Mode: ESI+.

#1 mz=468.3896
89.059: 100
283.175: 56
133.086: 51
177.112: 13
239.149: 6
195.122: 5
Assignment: Ion C24H54NO7+, likely [M+NH4]+ of C24H50O7; structure open. Likely class: Organooxygen compounds. Eluted at 689 s.
Fragment ions: 195.122 = C8H19O5+; 239.149 = C10H23O6+; 283.175 = C12H27O7+
Candidates for C24H50O7 [M+NH4]+, with the chance of each: Hexaethylene glycol monododecyl ether, CCCCCCCCCCCCOCCOCCOCCOCCOCCOCCO: 38%; CCCCCCCCCCC(C)OCCOCCOCCOCCOCCOCCO (in silico): 5%; none of these: 57%

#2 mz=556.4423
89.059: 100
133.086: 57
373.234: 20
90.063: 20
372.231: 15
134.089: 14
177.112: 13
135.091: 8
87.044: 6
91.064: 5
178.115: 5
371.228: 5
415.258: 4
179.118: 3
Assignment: [M+NH4]+ of C28H58O9; probably Octaethylene glycol monododecyl ether, CCCCCCCCCCCCOCCOCCOCCOCCOCCOCCOCCOCCO or a near isomer. Likely class: Organooxygen compounds. Eluted at 703 s.
Fragment ions: 87.044 = C4H7O2+; 89.059 = C4H9O2+; 133.086 = C6H13O3+; 177.112 = C8H17O4+; 371.228 = C16H35O9+
Candidates for C28H58O9 [M+NH4]+, with the chance of each: Octaethylene glycol monododecyl ether, CCCCCCCCCCCCOCCOCCOCCOCCOCCOCCOCCOCCO: 72%; none of these: 28%

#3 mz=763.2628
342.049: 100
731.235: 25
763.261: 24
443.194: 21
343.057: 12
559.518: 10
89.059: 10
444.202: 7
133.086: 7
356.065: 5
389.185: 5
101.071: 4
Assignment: Precursor loses CH4O to 731.235. Fragments with one fitting formula: 133.086 C6H13O3+, 89.059 C4H9O2+. No formula scored well. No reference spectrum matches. Eluted at 693 s.

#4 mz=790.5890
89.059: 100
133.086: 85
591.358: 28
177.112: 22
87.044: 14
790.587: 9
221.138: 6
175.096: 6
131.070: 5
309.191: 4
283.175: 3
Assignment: Ion C39H84NO14+, likely [M+NH4]+ of C39H80O14; structure open. Likely class: Organooxygen compounds. Eluted at 687 s.
Fragment ions: 87.044 = C4H7O2+; 89.059 = C4H9O2+; 131.070 = C6H11O3+; 133.086 = C6H13O3+; 175.096 = C8H15O4+; 177.112 = C8H17O4+; 221.138 = C10H21O5+; 591.358 = C26H55O14+; 790.587 = C39H84NO14+ (precursor)
Candidates for C39H80O14 [M+NH4]+, with the chance of each: CCCCCCCCCCCCCOCCOCCOCCOCCOCCOCCOCCOCCOCCOCCOCCOCCOCCO: 30%; CCCCCCCCCCCC(C)OCCOCCOCCOCCOCCOCCOCCOCCOCCOCCOCCOCCOCCO (in silico): 4%; CC(C)CCCCCCCCCCOCCOCCOCCOCCOCCOCCOCCOCCOCCOCCOCCOCCOCCO: 4%; none of these: 62%

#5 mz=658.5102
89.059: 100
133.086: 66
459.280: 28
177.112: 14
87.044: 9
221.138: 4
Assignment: Ion C33H72NO11+, likely [M+NH4]+ of C33H68O11; structure open. Likely class: Organooxygen compounds. Eluted at 696 s.
Fragment ions: 87.044 = C4H7O2+; 89.059 = C4H9O2+; 133.086 = C6H13O3+; 177.112 = C8H17O4+; 459.280 = C20H43O11+
Candidates for C33H68O11 [M+NH4]+, with the chance of each: C13-Alcohol-10-ethoxylate, CCCCCCCCCCCCCOCCOCCOCCOCCOCCOCCOCCOCCOCCOCCO: 23%; CCCCCCCCCCCC(C)OCCOCCOCCOCCOCCOCCOCCOCCOCCOCCO: 20%; CC(C)CCCCCCCCCCOCCOCCOCCOCCOCCOCCOCCOCCOCCOCCO: 5%; none of these: 52%

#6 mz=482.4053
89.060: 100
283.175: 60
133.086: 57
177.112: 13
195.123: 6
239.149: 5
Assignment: Ion C25H56NO7+, likely [M+NH4]+ of C25H52O7; structure open. Likely class: Organooxygen compounds. Eluted at 696 s.
Fragment ions: 195.123 = C8H19O5+; 239.149 = C10H23O6+; 283.175 = C12H27O7+
Candidates for C25H52O7 [M+NH4]+, with the chance of each: CCCCCCCCCCCCCOCCOCCOCCOCCOCCOCCO: 27%; CCCCCCCCCCCC(C)OCCOCCOCCOCCOCCOCCO (in silico): 8%; none of these: 65%

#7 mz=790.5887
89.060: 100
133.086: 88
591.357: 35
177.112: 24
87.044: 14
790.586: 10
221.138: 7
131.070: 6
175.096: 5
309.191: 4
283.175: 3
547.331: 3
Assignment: Ion C39H84NO14+, likely [M+NH4]+ of C39H80O14; structure open. Likely class: Organooxygen compounds. Eluted at 699 s.
Fragment ions: 87.044 = C4H7O2+; 89.060 = C4H9O2+; 131.070 = C6H11O3+; 133.086 = C6H13O3+; 175.096 = C8H15O4+; 177.112 = C8H17O4+; 221.138 = C10H21O5+; 591.357 = C26H55O14+; 790.586 = C39H84NO14+ (precursor)
Candidates for C39H80O14 [M+NH4]+, with the chance of each: CCCCCCCCCCCCCOCCOCCOCCOCCOCCOCCOCCOCCOCCOCCOCCOCCOCCO: 30%; CCCCCCCCCCCC(C)OCCOCCOCCOCCOCCOCCOCCOCCOCCOCCOCCOCCOCCO (in silico): 4%; CC(C)CCCCCCCCCCOCCOCCOCCOCCOCCOCCOCCOCCOCCOCCOCCOCCOCCO: 4%; none of these: 62%

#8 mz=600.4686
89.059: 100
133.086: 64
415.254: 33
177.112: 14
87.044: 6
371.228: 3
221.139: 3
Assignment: [M+NH4]+ of C30H62O10; probably Polidocanol, CCCCCCCCCCCCOCCOCCOCCOCCOCCOCCOCCOCCOCCO or a near isomer. Likely class: Organooxygen compounds. Eluted at 688 s.
Fragment ions: 87.044 = C4H7O2+; 89.059 = C4H9O2+; 133.086 = C6H13O3+; 177.112 = C8H17O4+; 415.254 = C18H39O10+
Candidates for C30H62O10 [M+NH4]+, with the chance of each: Polidocanol, CCCCCCCCCCCCOCCOCCOCCOCCOCCOCCOCCOCCOCCO: 86%; none of these: 14%

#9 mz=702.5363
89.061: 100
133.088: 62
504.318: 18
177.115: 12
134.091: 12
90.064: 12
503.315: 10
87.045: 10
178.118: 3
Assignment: Ion formula probably C35H76NO12+. Eluted at 687 s.

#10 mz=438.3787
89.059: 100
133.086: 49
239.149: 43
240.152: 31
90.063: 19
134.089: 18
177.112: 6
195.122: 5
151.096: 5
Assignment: Ion C23H52NO6+, likely [M+NH4]+ of C23H48O6; structure open. Likely class: Organooxygen compounds. Eluted at 690 s.
Fragment ions: 151.096 = C6H15O4+; 195.122 = C8H19O5+; 239.149 = C10H23O6+
Candidates for C23H48O6 [M+NH4]+, with the chance of each: 2-[2-[2-[2-(2-tridecoxyethoxy)ethoxy]ethoxy]ethoxy]ethanol, CCCCCCCCCCCCCOCCOCCOCCOCCOCCO: 13%; CCCCCCCCCCCC(C)OCCOCCOCCOCCOCCO (in silico): 8%; CCCCCCCC(CCCCC)OCCOCCOCCOCCOCCO: 3%; none of these: 76%

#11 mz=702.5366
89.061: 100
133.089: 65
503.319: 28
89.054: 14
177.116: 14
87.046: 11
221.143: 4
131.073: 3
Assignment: Ion formula probably C35H76NO12+. Much of the strong signal is not assigned to this ion. Eluted at 703 s.

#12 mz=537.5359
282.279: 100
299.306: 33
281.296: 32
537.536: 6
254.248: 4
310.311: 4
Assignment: Tentatively N-[2-(hexadecanoylamino)ethyl]hexadecanamide, CCCCCCCCCCCCCCCC(=O)NCCNC(=O)CCCCCCCCCCCCCCC or a related isomer (C34H68N2O2, [M+H]+). Likely class: Fatty Acyls. Eluted at 690 s.
Fragment ions: 254.248 = C16H32NO+; 281.296 = C18H37N2+; 282.279 = C18H36NO+; 299.306 = C18H39N2O+; 537.536 = C34H69N2O2+ (precursor)
Candidates for C34H68N2O2 [M+H]+, with the chance of each: N-[2-(hexadecanoylamino)ethyl]hexadecanamide, CCCCCCCCCCCCCCCC(=O)NCCNC(=O)CCCCCCCCCCCCCCC: 57%; CCCCCCCCCCCCCCCCCC(=O)NCCNC(=O)CCCCCCCCCCCCC (in silico): 4%; none of these: 39%

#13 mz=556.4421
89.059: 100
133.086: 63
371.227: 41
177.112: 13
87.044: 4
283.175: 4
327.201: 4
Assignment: [M+NH4]+ of C28H58O9; probably Octaethylene glycol monododecyl ether, CCCCCCCCCCCCOCCOCCOCCOCCOCCOCCOCCOCCO or a near isomer. Likely class: Organooxygen compounds. Eluted at 689 s.
Fragment ions: 87.044 = C4H7O2+; 89.059 = C4H9O2+; 133.086 = C6H13O3+; 177.112 = C8H17O4+; 283.175 = C12H27O7+; 371.227 = C16H35O9+
Candidates for C28H58O9 [M+NH4]+, with the chance of each: Octaethylene glycol monododecyl ether, CCCCCCCCCCCCOCCOCCOCCOCCOCCOCCOCCOCCO: 71%; none of these: 29%

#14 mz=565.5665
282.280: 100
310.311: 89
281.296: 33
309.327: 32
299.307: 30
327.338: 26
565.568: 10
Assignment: The ion is C36H73N2O2+. Eluted at 701 s.

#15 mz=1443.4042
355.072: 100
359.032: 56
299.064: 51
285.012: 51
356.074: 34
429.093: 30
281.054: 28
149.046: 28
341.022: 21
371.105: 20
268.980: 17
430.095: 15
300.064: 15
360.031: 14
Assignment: Fragments with one fitting formula: 149.046 C6H5N4O+. No formula scored well. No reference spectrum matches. Eluted at 692 s.

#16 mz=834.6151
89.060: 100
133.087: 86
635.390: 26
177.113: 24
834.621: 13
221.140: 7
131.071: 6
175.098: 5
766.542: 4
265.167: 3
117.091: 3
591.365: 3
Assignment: Ion C41H88NO15+, likely [M+NH4]+ of C41H84O15; structure open. Likely class: Organooxygen compounds. This scan alone may not settle the call. Eluted at 688 s.
Fragment ions: 89.060 = C4H9O2+; 131.071 = C6H11O3+; 133.087 = C6H13O3+; 834.621 = C41H88NO15+ (precursor)
Candidates for C41H84O15 [M+NH4]+, with the chance of each: CCCCCCCCCCCCCOCCOCCOCCOCCOCCOCCOCCOCCOCCOCCOCCOCCOCCOCCO: 35%; CC(C)CCCCCCCCCCOCCOCCOCCOCCOCCOCCOCCOCCOCCOCCOCCOCCOCCOCCO: 3%; none of these: 62%

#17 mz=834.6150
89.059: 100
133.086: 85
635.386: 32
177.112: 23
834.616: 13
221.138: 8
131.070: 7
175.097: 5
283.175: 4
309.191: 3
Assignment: Ion C41H88NO15+, likely [M+NH4]+ of C41H84O15; structure open. Likely class: Organooxygen compounds. This scan alone may not settle the call. Eluted at 693 s.
Fragment ions: 89.059 = C4H9O2+; 131.070 = C6H11O3+; 133.086 = C6H13O3+; 175.097 = C8H15O4+; 177.112 = C8H17O4+; 221.138 = C10H21O5+; 635.386 = C28H59O15+; 834.616 = C41H88NO15+ (precursor)
Candidates for C41H84O15 [M+NH4]+, with the chance of each: CCCCCCCCCCCCCOCCOCCOCCOCCOCCOCCOCCOCCOCCOCCOCCOCCOCCOCCO: 35%; CC(C)CCCCCCCCCCOCCOCCOCCOCCOCCOCCOCCOCCOCCOCCOCCOCCOCCOCCO: 3%; none of these: 62%

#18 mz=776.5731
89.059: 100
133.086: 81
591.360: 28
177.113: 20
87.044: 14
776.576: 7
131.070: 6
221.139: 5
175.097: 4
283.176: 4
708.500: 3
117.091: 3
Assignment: Ion formula probably C38H82NO14+. Likely class: Organooxygen compounds. Eluted at 690 s.
Fragment ions: 87.044 = C4H7O2+; 89.059 = C4H9O2+; 131.070 = C6H11O3+; 133.086 = C6H13O3+; 175.097 = C8H15O4+; 177.113 = C8H17O4+; 221.139 = C10H21O5+; 776.576 = C38H82NO14+ (precursor)
Candidates for C38H78O14 [M+NH4]+, with the chance of each: CCCCCCCCCCCCOCCOCCOCCOCCOCCOCCOCCOCCOCCOCCOCCOCCOCCO: 42%; none of these: 58%

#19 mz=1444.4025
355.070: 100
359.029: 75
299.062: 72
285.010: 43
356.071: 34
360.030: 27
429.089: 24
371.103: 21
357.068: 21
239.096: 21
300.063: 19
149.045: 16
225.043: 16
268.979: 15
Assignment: Likely siloxane background ion. Eluted at 700 s.

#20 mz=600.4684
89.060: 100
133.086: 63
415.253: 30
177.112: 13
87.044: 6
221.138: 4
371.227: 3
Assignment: [M+NH4]+ of C30H62O10; probably Polidocanol, CCCCCCCCCCCCOCCOCCOCCOCCOCCOCCOCCOCCOCCO or a near isomer. Likely class: Organooxygen compounds. Eluted at 696 s.
Fragment ions: 87.044 = C4H7O2+; 89.060 = C4H9O2+; 133.086 = C6H13O3+; 177.112 = C8H17O4+; 415.253 = C18H39O10+
Candidates for C30H62O10 [M+NH4]+, with the chance of each: Polidocanol, CCCCCCCCCCCCOCCOCCOCCOCCOCCOCCOCCOCCOCCO: 86%; none of these: 14%

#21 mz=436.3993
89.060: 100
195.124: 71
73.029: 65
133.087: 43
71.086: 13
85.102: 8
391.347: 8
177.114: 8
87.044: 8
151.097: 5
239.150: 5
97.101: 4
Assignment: Tentatively 2-[2-[2-(2-hexadecoxyethoxy)ethoxy]ethoxy]ethanol, CCCCCCCCCCCCCCCCOCCOCCOCCOCCO or a related isomer (C24H50O5, [M+NH4]+). Eluted at 701 s.
Fragment ions: 71.086 = C5H11+; 73.029 = C3H5O2+; 85.102 = C6H13+; 87.044 = C4H7O2+; 97.101 = C7H13+; 151.097 = C6H15O4+
Candidates for C24H50O5 [M+NH4]+, with the chance of each: 2-[2-[2-(2-hexadecoxyethoxy)ethoxy]ethoxy]ethanol, CCCCCCCCCCCCCCCCOCCOCCOCCOCCO: 65%; none of these: 35%

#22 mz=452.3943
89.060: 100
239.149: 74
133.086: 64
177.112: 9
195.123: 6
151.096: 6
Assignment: [M+NH4]+ of C24H50O6; probably CCCCCCCCCCCCCCOCCOCCOCCOCCOCCO or a near isomer. Likely class: Organooxygen compounds. Eluted at 687 s.
Fragment ions: 151.096 = C6H15O4+; 195.123 = C8H19O5+; 239.149 = C10H23O6+
Candidates for C24H50O6 [M+NH4]+, with the chance of each: CCCCCCCCCCCCCCOCCOCCOCCOCCOCCO: 75%; none of these: 25%

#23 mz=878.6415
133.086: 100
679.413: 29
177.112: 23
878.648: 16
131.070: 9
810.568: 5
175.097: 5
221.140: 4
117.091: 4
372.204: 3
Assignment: Ion formula probably C43H92NO16+. Eluted at 691 s.
Fragment ions: 131.070 = C6H11O3+; 133.086 = C6H13O3+; 175.097 = C8H15O4+; 177.112 = C8H17O4+; 878.648 = C43H92NO16+ (precursor)
Candidates for C43H88O16 [M+NH4]+, with the chance of each: CCCCCCCCCCCCCOCCOCCOCCOCCOCCOCCOCCOCCOCCOCCOCCOCCOCCOCCOCCO: 32%; none of these: 68%

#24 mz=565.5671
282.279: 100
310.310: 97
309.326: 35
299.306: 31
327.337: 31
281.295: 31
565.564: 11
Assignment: Tentatively N-[2-(hexadecanoylamino)ethyl]octadecanamide, CCCCCCCCCCCCCCCCCC(=O)NCCNC(=O)CCCCCCCCCCCCCCC or a related isomer (C36H72N2O2, [M+H]+). Likely class: Fatty Acyls. Eluted at 692 s.
Fragment ions: 281.295 = C18H37N2+; 282.279 = C18H36NO+; 299.306 = C18H39N2O+; 309.326 = C20H41N2+; 310.310 = C20H40NO+; 327.337 = C20H43N2O+; 565.564 = C36H73N2O2+ (precursor)
Candidates for C36H72N2O2 [M+H]+, with the chance of each: N-[2-(hexadecanoylamino)ethyl]octadecanamide, CCCCCCCCCCCCCCCCCC(=O)NCCNC(=O)CCCCCCCCCCCCCCC: 64%; none of these: 36%

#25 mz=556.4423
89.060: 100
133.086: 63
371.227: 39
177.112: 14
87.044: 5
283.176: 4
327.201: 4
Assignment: [M+NH4]+ of C28H58O9; probably Octaethylene glycol monododecyl ether, CCCCCCCCCCCCOCCOCCOCCOCCOCCOCCOCCOCCO or a near isomer. Likely class: Organooxygen compounds. Eluted at 696 s.
Fragment ions: 87.044 = C4H7O2+; 89.060 = C4H9O2+; 133.086 = C6H13O3+; 177.112 = C8H17O4+; 371.227 = C16H35O9+
Candidates for C28H58O9 [M+NH4]+, with the chance of each: Octaethylene glycol monododecyl ether, CCCCCCCCCCCCOCCOCCOCCOCCOCCOCCOCCOCCO: 71%; none of these: 29%

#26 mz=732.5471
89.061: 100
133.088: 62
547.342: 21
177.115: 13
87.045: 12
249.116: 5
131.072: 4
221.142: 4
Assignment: The ion is C36H78NO13+. This scan alone may not settle the call. Eluted at 688 s.

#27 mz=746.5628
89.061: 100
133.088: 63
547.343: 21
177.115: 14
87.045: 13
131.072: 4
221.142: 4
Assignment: Ion formula probably C37H80NO13+. Eluted at 687 s.

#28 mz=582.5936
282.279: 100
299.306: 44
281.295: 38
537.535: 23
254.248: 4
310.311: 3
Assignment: Tentatively N-[2-(hexadecanoylamino)ethyl]octadecanamide, CCCCCCCCCCCCCCCCCC(=O)NCCNC(=O)CCCCCCCCCCCCCCC or a related isomer (C36H72N2O2, [M+NH4]+). Eluted at 691 s.
Fragment ions: 281.295 = C18H37N2+; 282.279 = C18H36NO+; 299.306 = C18H39N2O+; 537.535 = C34H69N2O2+
Candidates for C36H72N2O2 [M+NH4]+, with the chance of each: N-[2-(hexadecanoylamino)ethyl]octadecanamide, CCCCCCCCCCCCCCCCCC(=O)NCCNC(=O)CCCCCCCCCCCCCCC: 65%; none of these: 35%

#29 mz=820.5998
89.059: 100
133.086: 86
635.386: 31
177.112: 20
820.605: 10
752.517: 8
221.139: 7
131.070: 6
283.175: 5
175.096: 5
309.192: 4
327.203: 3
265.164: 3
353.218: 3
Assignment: Ion formula probably C40H86NO15+. This spectrum alone may not be enough to confirm it. Eluted at 695 s.
Fragment ions: 89.059 = C4H9O2+; 131.070 = C6H11O3+; 133.086 = C6H13O3+; 175.096 = C8H15O4+; 177.112 = C8H17O4+; 283.175 = C12H27O7+; 635.386 = C28H59O15+; 820.605 = C40H86NO15+ (precursor)
Candidates for C40H82O15 [M+NH4]+, with the chance of each: CCCCCCCCCCCCOCCOCCOCCOCCOCCOCCOCCOCCOCCOCCOCCOCCOCCOCCO: 30%; none of these: 70%

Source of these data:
Source: Amycolatopsis japonicum
MS platform: Orbitrap ID-X
Preparation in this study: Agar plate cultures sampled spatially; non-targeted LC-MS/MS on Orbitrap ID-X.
Study design: Spatial metabolomics of Amycolatopsis japonicum on agar plates interacting with different soil bacterial strains. The design compares a strain with a deletion of the EDDS biosynthesis gene with a strain of Sp44 as interaction partners, sampled at several positions on the plate.
Setting: agar plate
Genotype: EDDS gene deletion mutant
Data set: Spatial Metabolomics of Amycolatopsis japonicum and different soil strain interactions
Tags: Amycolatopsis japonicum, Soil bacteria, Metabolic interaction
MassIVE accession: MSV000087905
